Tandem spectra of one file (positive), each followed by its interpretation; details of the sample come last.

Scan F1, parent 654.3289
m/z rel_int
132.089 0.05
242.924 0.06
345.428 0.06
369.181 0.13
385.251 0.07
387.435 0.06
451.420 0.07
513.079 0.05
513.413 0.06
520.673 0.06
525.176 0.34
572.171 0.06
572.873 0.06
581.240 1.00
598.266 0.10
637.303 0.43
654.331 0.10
Ion formula probably C33H54NO8P2+. The call may need more than this one scan. tR 465 s.
Chance of each structure for C33H50O8P2 [M+NH4]+: CC(C)(C)c1ccc(OP2(=O)OCC3(CO2)COP(=O)(Oc2ccc(C(C)(C)C)cc2C(C)(C)C)OC3)c(C(C)(C)C)c1: 0.30; other: 0.70
Peaks: 654.331 C33H54NO8P2+ (precursor); 637.303 C33H51O8P2+ (NH3 lost); 598.266 C29H46NO8P2+ (C4H8 lost); 581.240 C29H43O8P2+ (C4H11N lost); 385.251 C21H38O4P+; 369.181 C19H30O5P+

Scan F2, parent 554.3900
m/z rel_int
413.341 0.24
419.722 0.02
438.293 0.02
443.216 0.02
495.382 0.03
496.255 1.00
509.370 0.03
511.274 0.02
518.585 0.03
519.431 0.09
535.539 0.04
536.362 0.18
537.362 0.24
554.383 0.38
Ion formula probably C26H57N3O7P+. A better scan would help confirm this. tR 434 s.

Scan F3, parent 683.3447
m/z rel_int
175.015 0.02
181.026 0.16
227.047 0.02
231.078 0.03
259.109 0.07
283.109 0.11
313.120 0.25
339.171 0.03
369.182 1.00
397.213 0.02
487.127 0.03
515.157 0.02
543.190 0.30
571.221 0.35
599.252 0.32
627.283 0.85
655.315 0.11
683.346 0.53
Ion formula probably C35H57O9P2+. Another ion of the same compound would help confirm this. tR 508 s.
Peaks: 683.346 C35H57O9P2+ (precursor); 655.315 C33H53O9P2+ (C2H4 lost); 627.283 C31H49O9P2+ (C4H8 lost); 599.252 C29H45O9P2+ (C6H12 lost); 571.221 C27H41O9P2+; 543.190 C25H37O9P2+; 369.182 C19H30O5P+; 313.120 C15H22O5P+; 283.109 C14H20O4P+; 259.109 C12H20O4P+; 181.026 C5H10O5P+

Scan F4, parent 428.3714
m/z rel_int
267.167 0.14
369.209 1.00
Ion formula probably C25H50NO4+. Some main peaks are unassigned, so the spectrum may be mixed. tR 516 s.

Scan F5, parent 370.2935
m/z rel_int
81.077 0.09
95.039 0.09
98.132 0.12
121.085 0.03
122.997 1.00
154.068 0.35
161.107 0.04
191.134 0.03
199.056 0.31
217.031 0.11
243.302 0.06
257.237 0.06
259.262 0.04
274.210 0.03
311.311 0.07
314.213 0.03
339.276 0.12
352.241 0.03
Ion formula probably C21H40NO4+. A better scan would help confirm this. Some main peaks are unassigned, so the spectrum may be mixed. tR 490 s.

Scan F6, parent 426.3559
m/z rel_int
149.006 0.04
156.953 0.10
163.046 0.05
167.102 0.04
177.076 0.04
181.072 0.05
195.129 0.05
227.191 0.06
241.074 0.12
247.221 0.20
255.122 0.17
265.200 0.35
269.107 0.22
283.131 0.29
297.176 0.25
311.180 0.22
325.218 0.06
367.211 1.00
Ion formula probably C25H48NO4+. A better scan would help confirm this. Some main peaks are unassigned, so the spectrum may be mixed. tR 442 s.

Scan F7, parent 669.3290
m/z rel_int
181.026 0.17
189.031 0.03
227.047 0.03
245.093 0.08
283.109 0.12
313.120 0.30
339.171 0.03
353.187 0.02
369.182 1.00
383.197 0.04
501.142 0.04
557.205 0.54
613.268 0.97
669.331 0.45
Mass differences fit C4H8 to 613.268. Candidate ion formulas, none certain: C41H46N2NaO5+ (score 0.09, explains 100%). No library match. tR 523 s.

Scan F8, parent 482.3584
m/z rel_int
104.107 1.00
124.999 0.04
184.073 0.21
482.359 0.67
Likely the lipid LPC O-16:0 (C24H52NO6P, [M+H]+). tR 488 s.
Peaks: 482.359 C24H53NO6P+ (precursor); 184.073 C5H15NO4P+; 124.999 C2H6O4P+; 104.107 C5H14NO+

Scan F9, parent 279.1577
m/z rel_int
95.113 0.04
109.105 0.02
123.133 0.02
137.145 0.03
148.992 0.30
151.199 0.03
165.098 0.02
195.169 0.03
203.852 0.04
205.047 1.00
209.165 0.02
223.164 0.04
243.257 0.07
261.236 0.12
Composition C16H23O4+; not identified further. A better scan would help confirm this. Some main peaks are unassigned, so the spectrum may be mixed. tR 435 s.

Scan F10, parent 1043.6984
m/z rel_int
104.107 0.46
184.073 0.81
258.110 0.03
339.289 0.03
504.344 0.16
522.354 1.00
Composition C52H105N2O14P2+; not identified further. tR 462 s.
Peaks: 184.073 C5H15NO4P+; 104.107 C5H14NO+

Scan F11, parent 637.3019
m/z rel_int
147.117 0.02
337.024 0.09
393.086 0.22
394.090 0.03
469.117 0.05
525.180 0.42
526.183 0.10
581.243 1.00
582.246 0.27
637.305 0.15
Ion formula probably C33H51O8P2+. tR 463 s.
Chance of each structure for C33H50O8P2 [M+H]+: CC(C)(C)c1ccc(OP2(=O)OCC3(CO2)COP(=O)(Oc2ccc(C(C)(C)C)cc2C(C)(C)C)OC3)c(C(C)(C)C)c1: 0.47; other: 0.53
Peaks: 637.305 C33H51O8P2+ (precursor); 581.243 C29H43O8P2+ (C4H8 lost); 525.180 C25H35O8P2+; 469.117 C21H27O8P2+; 393.086 C15H23O8P2+

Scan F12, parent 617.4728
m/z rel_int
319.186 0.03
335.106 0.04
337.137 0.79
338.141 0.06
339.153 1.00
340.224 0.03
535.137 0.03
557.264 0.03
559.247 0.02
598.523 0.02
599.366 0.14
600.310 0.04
Ion formula probably C36H66NaO6+. A better scan would help confirm this. tR 508 s.

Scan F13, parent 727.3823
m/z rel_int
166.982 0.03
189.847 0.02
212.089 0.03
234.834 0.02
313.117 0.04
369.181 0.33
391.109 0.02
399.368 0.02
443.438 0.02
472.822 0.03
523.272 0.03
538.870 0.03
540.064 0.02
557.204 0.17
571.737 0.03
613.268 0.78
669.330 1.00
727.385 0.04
Candidate ion formulas, none certain: C32H59N2O16+ (score 0.13, explains 78%). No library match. tR 480 s.

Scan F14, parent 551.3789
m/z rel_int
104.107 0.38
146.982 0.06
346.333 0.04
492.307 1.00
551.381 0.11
Mass differences fit C3H9N to 492.307. Low-mass fragments fit 104.107 C5H14NO+. No formula scored well. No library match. tR 457 s.

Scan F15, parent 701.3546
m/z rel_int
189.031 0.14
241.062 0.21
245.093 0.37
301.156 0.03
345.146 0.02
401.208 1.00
Ion formula probably C35H59O10P2+. tR 506 s.
Peaks: 401.208 C20H34O6P+; 245.093 C11H18O4P+; 241.062 C11H14O4P+; 189.031 C7H10O4P+

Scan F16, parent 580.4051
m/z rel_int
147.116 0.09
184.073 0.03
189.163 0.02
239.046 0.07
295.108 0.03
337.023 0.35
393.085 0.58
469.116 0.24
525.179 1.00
Ion formula probably C28H59N3O7P+. A better scan would help confirm this. Some main peaks are unassigned, so the spectrum may be mixed. tR 463 s.

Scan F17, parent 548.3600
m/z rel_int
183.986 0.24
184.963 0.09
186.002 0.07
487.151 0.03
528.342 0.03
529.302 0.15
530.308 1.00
Ion formula probably C28H53NO7P+. What was isolated is the M+2 isotope of that ion. tR 436 s.

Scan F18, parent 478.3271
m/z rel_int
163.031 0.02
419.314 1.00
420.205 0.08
A weak lead: LPC O-16:2, C24H48NO6P, [M+H]+. A better scan would help confirm this. tR 445 s.

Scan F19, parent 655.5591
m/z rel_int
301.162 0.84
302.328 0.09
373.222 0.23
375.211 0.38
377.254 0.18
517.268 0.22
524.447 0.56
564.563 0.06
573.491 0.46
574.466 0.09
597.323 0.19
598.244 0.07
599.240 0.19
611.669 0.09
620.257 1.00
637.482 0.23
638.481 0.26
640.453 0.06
Ion formula probably C38H75N2O6+. A better scan would help confirm this. tR 518 s.

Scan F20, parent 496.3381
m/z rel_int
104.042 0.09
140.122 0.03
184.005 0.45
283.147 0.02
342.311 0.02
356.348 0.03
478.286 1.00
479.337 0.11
Composition C24H51NO7P+; not identified further. A better scan would help confirm this. Some main peaks are unassigned, so the spectrum may be mixed. tR 499 s.

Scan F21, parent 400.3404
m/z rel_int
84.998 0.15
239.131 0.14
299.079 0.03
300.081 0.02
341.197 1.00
Composition C23H46NO4+; not identified further. A better scan would help confirm this. Some main peaks are unassigned, so the spectrum may be mixed. tR 428 s.

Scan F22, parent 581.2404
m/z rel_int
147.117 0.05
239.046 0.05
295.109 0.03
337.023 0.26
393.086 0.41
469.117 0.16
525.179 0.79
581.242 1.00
Mass differences fit C4H8 to 525.179. Low-mass fragments fit 147.117 C11H15+. Candidate ion formulas, none certain: C29H43O8P2+ (score 0.11, explains 100%). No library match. tR 472 s.

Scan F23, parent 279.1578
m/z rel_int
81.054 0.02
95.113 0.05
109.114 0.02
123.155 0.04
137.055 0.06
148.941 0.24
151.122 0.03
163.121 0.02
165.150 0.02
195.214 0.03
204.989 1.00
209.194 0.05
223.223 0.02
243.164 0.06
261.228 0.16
Composition C16H23O4+; not identified further. A better scan would help confirm this. Some main peaks are unassigned, so the spectrum may be mixed. tR 534 s.

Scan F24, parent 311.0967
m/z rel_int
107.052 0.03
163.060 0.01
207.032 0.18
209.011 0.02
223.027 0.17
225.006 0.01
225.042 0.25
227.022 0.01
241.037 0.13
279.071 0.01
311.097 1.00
Reads as siloxane background ion. tR 492 s.

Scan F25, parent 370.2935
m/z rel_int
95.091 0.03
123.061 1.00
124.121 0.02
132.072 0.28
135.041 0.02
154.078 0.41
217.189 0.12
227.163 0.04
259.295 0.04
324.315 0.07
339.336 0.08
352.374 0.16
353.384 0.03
Ion formula probably C21H40NO4+. A better scan would help confirm this. Some main peaks are unassigned, so the spectrum may be mixed. tR 441 s.

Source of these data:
Organism or sample type: Homo sapiens
MS platform: LTQ Velos ETD
Study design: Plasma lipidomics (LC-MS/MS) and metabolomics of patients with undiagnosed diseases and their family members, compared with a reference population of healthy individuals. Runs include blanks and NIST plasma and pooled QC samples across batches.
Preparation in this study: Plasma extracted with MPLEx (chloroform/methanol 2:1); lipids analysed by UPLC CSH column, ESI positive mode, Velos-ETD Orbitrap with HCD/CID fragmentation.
Material: blood plasma
Clinical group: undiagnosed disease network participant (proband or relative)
Method: LC-MS/MS lipidomics, positive mode
Study: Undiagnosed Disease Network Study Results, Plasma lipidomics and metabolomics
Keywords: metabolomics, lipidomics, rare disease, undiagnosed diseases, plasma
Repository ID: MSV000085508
